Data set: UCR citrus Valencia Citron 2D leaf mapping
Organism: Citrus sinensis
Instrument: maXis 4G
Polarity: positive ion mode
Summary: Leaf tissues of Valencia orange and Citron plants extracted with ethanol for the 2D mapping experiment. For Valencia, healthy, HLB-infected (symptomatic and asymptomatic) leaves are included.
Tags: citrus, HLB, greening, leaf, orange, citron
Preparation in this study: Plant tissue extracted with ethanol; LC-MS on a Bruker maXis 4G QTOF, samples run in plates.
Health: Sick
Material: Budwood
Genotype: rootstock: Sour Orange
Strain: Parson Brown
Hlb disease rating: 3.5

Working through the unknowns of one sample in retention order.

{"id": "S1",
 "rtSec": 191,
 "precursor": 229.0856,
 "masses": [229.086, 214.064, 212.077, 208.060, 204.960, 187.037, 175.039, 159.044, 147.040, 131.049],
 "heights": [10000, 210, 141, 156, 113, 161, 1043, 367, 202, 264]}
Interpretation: Ion C14H13O3+, likely [M+H]+ of C14H12O3; structure open. This scan alone may not settle the call. Confidence 0.91.
Chance of each structure for C14H12O3 [M+H]+: Seselin, CC1(C)C=Cc2c(ccc3ccc(=O)oc23)O1 (17%) | Xanthyletin, CC1(C)C=Cc2cc3ccc(=O)oc3cc2O1 (10%) | something else (73%)
Fragment ions: 229.086 C14H13O3+ (precursor) | 175.039 C10H7O3+ (C4H6 lost) | 159.044 C10H7O2+ (C4H6O lost) | 131.049 C9H7O+ (C5H6O2 lost)

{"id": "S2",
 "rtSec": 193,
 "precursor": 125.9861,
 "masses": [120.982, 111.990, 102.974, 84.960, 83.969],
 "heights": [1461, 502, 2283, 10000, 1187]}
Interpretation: Likely inorganic or metal-containing ion. Confidence 0.80.

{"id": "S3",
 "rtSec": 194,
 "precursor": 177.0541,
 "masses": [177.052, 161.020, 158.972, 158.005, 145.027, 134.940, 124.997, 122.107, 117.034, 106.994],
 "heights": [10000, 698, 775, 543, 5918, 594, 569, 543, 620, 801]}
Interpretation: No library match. Candidate ion formulas, none certain: C10H9O3+, score 0.18. Precursor loses CH4O to 145.027, C2H4O2 to 117.034.

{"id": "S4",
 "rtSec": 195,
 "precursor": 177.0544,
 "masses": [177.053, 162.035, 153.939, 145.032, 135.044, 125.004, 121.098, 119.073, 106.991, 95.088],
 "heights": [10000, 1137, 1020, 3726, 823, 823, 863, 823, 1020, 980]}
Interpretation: Ion C10H9O3+, likely [M+H]+ of C10H8O3; structure open.

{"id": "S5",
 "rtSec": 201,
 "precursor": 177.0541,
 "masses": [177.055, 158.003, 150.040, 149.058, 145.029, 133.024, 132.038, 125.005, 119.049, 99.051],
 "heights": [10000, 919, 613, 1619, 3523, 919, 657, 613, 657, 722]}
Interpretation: Ion C10H9O3+, likely [M+H]+ of C10H8O3; structure open.

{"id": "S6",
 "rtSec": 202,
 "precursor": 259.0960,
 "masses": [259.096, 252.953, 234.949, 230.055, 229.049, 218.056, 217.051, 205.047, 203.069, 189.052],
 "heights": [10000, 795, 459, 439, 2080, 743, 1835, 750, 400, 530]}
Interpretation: Ion C15H15O4+, likely [M+H]+ of C15H14O4; structure open. Confidence 0.80.
Chance of each structure for C15H14O4 [M+H]+: Ptaeroxylin, CC1=CCc2c(cc3oc(C)cc(=O)c3c2O)OC1 (14%) | something else (86%)
Fragment ions: 259.096 C15H15O4+ (precursor) | 229.049 C13H9O4+ (C2H6 lost) | 217.051 C12H9O4+ (C3H6 lost) | 203.069 C12H11O3+ (C3H4O lost)

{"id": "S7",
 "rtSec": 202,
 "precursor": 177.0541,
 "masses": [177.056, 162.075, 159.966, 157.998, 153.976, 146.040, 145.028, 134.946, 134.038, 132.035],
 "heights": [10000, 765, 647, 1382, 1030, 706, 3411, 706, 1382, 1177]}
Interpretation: Ion formula probably C10H9O3+.

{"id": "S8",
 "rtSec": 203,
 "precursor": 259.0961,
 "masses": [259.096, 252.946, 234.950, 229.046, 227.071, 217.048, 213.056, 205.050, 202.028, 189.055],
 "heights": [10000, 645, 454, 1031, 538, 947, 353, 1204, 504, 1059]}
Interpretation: The ion is C15H15O4+.

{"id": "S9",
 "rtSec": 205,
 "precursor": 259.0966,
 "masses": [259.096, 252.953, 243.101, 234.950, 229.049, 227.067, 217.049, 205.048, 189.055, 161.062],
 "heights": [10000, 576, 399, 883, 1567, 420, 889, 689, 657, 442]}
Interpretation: The ion is C15H15O4+.

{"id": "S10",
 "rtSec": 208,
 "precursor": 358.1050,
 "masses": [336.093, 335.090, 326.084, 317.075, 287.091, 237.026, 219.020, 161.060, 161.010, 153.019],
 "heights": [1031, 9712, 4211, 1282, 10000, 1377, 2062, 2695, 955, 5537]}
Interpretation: Likely metal adduct ion. Confidence 0.55.

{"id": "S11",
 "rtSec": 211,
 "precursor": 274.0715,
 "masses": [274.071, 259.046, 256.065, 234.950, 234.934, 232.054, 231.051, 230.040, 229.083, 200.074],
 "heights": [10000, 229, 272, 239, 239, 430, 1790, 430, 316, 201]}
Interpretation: Ion formula probably C14H12NO5+.

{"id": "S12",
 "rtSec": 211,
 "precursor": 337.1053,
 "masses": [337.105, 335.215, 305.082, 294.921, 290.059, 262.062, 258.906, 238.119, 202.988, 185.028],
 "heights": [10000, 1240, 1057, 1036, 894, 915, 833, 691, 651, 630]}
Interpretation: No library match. No formula scored well.

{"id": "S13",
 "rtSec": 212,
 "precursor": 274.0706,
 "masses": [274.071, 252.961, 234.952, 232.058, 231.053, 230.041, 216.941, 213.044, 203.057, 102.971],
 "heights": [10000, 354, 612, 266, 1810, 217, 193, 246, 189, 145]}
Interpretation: Ion formula probably C14H12NO5+. Confidence 0.60.
Chance of each structure for C14H11NO5 [M+H]+: COc1ccc2c3oc(=O)cc(O)c3c(=O)n(C)c2c1 (15%) | COc1cc2oc(=O)cc(C)c2c2c(O)cc(=O)[nH]c12 (6%) | COc1ccc2c(c1)c1oc(=O)cc(O)c1c(=O)n2C (5%) | something else (74%)

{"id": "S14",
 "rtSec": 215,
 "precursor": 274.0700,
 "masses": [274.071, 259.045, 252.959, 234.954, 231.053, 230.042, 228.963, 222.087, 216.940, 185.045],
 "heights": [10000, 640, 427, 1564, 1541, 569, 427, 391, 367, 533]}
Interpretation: Ion formula probably C14H12NO5+. This scan alone may not settle the call.

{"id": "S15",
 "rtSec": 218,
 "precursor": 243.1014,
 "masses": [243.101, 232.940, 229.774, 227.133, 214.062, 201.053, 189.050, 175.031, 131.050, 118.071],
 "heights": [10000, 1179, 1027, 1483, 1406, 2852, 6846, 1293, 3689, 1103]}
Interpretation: Ion C15H15O3+, likely [M+H]+ of C15H14O3; structure open.

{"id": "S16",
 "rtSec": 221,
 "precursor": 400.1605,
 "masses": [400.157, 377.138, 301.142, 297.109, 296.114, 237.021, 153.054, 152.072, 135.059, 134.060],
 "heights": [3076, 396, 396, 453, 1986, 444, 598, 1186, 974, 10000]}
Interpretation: Ion formula probably C18H26NO9+. This scan alone may not settle the call. Confidence 0.84.
Fragment ions: 400.157 C18H26NO9+ (precursor) | 296.114 C14H18NO6+ (C4H8O3 lost) | 153.054 C8H9O3+ | 134.060 C8H8NO+

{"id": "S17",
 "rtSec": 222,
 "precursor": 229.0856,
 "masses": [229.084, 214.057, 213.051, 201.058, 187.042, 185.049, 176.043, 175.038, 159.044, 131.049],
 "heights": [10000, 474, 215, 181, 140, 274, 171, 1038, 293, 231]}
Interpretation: Ion C14H13O3+, likely [M+H]+ of C14H12O3; structure open. Confidence 0.86.
Chance of each structure for C14H14O4 [M+H-H2O]+: Marmesin, CC(C)(O)C1Cc2cc3ccc(=O)oc3cc2O1 (10%) | Aegelinol, CC1(C)Oc2cc3oc(=O)ccc3cc2CC1O (5%) | something else (85%)
Fragment ions: 229.084 C14H13O3+ (precursor) | 175.038 C10H7O3+ (C4H6 lost) | 159.044 C10H7O2+ (C4H6O lost) | 131.049 C9H7O+ (C5H6O2 lost)

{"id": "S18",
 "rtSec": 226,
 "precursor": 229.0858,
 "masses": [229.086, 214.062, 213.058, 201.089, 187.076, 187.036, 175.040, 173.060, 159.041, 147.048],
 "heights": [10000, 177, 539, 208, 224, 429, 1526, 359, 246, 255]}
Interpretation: Ion C14H13O3+, likely [M+H]+ of C14H12O3; structure open. This scan alone may not settle the call. Confidence 0.80.
Chance of each structure for C14H12O3 [M+H]+: Seselin, CC1(C)C=Cc2c(ccc3ccc(=O)oc23)O1 (8%) | angenomalin, C=C(C)C1Cc2c(ccc3ccc(=O)oc23)O1 (7%) | something else (85%)
Fragment ions: 229.086 C14H13O3+ (precursor) | 201.089 C13H13O2+ (CO lost) | 187.076 C12H11O2+ (C2H2O lost) | 175.040 C10H7O3+ (C4H6 lost) | 173.060 C11H9O2+ (C3H4O lost)

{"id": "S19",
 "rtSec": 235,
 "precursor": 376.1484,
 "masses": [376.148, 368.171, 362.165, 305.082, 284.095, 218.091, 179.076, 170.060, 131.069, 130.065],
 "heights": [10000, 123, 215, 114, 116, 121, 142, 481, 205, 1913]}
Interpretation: Ion formula probably C22H22N3OS+. This scan alone may not settle the call. Confidence 0.71.
Fragment ions: 376.148 C22H22N3OS+ (precursor) | 170.060 C11H8NO+ | 130.065 C9H8N+

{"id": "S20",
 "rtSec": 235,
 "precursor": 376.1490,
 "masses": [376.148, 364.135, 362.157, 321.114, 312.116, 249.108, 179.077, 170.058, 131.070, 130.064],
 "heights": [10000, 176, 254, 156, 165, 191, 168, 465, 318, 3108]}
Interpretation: Ion formula probably C22H22N3OS+. This scan alone may not settle the call. Confidence 0.71.
Fragment ions: 376.148 C22H22N3OS+ (precursor) | 130.064 C9H8N+

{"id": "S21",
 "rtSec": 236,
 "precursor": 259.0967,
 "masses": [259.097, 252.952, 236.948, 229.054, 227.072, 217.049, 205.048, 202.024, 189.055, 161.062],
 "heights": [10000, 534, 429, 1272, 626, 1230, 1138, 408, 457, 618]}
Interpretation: Ion C15H15O4+, likely [M+H]+ of C15H14O4; structure open.

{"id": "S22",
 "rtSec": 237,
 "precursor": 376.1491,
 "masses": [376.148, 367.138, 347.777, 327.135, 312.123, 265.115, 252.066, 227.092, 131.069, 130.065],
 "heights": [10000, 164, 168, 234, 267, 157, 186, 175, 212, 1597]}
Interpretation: Ion formula probably C22H22N3OS+. This scan alone may not settle the call. Confidence 0.71.
Fragment ions: 376.148 C22H22N3OS+ (precursor) | 130.065 C9H8N+

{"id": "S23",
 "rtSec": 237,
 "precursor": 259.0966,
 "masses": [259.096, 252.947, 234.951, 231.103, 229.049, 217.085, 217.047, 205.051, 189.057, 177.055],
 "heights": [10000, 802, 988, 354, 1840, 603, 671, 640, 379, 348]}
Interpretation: The ion is C15H15O4+.

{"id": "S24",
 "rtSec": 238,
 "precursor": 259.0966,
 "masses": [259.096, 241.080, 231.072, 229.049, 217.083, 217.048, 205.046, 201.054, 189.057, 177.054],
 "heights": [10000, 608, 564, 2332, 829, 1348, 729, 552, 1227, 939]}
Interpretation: Ion C15H15O4+, likely [M+H]+ of C15H14O4; structure open.

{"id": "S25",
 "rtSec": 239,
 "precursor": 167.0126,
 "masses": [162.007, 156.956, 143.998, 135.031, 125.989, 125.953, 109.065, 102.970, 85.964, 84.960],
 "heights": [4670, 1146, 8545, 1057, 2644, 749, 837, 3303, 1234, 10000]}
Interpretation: Likely inorganic or metal-containing ion. Confidence 0.80.

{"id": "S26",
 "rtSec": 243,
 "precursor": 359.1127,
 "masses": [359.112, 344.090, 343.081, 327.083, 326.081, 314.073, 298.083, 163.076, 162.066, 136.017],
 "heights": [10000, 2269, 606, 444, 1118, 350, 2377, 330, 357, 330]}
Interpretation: Ion C19H19O7+, likely [M+H]+ of C19H18O7; structure open. Class: Flavonoids. Confidence 0.86.
Fragment ions: 359.112 C19H19O7+ (precursor) | 343.081 C18H15O7+ (CH4 lost) | 163.076 C10H11O2+ (C9H8O5 lost)

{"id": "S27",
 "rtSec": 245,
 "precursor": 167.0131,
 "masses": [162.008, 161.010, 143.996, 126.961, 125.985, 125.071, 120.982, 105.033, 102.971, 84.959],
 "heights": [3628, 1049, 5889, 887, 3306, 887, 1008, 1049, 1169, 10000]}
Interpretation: Likely inorganic or metal-containing ion. Confidence 0.80.

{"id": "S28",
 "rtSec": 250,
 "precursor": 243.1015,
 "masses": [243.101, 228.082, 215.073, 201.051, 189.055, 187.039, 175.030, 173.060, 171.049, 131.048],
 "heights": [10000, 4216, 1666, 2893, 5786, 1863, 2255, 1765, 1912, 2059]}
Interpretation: The ion is C15H15O3+.

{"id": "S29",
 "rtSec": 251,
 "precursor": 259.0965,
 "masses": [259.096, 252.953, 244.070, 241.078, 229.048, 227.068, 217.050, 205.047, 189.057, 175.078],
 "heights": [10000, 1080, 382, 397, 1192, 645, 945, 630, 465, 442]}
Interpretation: Ion C15H15O4+, likely [M+H]+ of C15H14O4; structure open.

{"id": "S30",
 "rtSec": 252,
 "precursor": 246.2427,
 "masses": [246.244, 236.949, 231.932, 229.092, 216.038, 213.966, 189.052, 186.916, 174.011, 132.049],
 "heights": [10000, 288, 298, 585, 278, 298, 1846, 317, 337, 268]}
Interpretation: Ion formula probably C14H32NO2+.

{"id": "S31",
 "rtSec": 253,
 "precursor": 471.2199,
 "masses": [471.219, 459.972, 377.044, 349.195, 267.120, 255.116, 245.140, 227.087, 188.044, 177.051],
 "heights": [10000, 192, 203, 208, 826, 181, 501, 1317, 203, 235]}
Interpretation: Ion formula probably C21H36NaO10+. This scan alone may not settle the call. Confidence 0.85.
Fragment ions: 471.219 C21H36NaO10+ (precursor) | 267.120 C12H20NaO5+ | 245.140 C12H21O5+ | 227.087 C9H16NaO5+ | 177.051 C8H10NaO3+

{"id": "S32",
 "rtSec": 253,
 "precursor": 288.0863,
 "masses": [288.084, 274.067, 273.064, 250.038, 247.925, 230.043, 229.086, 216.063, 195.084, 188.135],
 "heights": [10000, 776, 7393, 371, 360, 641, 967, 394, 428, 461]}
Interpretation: Ion C15H14NO5+, likely [M+H]+ of C15H13NO5; structure open. This scan alone may not settle the call. Confidence 0.86.
Fragment ions: 288.084 C15H14NO5+ (precursor) | 230.043 C12H8NO4+ (C3H6O lost) | 229.086 C14H13O3+ (CHNO2 lost)

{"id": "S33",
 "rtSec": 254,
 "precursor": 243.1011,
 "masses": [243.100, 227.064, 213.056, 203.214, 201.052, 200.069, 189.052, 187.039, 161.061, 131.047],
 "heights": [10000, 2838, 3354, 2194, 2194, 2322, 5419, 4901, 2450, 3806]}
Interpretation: The ion is C15H15O3+.

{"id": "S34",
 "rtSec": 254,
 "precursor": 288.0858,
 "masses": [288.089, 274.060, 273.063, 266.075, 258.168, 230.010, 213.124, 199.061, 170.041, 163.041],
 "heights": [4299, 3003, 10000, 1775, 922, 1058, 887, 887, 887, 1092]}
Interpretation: Ion C15H14NO5+, likely [M+H]+ of C15H13NO5; structure open. This scan alone may not settle the call. Confidence 0.93.
Fragment ions: 288.089 C15H14NO5+ (precursor) | 199.061 C9H11O5+ (C6H3N lost)
